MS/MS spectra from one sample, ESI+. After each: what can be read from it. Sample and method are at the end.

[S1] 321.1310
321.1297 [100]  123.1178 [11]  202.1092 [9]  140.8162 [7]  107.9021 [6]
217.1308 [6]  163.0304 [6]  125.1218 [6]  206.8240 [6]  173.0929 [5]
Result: Ion formula C15H22NaO6+; adduct and structure open. Another ion of the same compound would help confirm this. tR 150 s.

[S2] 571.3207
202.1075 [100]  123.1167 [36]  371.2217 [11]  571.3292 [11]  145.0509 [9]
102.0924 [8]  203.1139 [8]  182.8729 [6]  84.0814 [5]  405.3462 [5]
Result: Formula: undetermined. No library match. tR 224 s.

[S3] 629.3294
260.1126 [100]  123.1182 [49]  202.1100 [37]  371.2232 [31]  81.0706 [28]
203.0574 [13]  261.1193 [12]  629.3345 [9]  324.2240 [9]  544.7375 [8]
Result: Tentative composition C30H49N2O12+. tR 228 s.
Peak assignments: 81.0706 C6H9+ | 202.1100 C12H14N2O+• | 203.0574 C11H9NO3+• | 260.1126 C11H18NO6+ | 371.2232 C23H31O4+ | 629.3345 C30H49N2O12+ precursor

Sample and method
Acquired on: Q Exactive
Study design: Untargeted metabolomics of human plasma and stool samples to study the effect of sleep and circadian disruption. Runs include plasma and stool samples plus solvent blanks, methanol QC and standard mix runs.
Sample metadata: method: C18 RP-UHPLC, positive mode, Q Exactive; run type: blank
Dataset: ONR HumanStudy
Tags: Sleep
MassIVE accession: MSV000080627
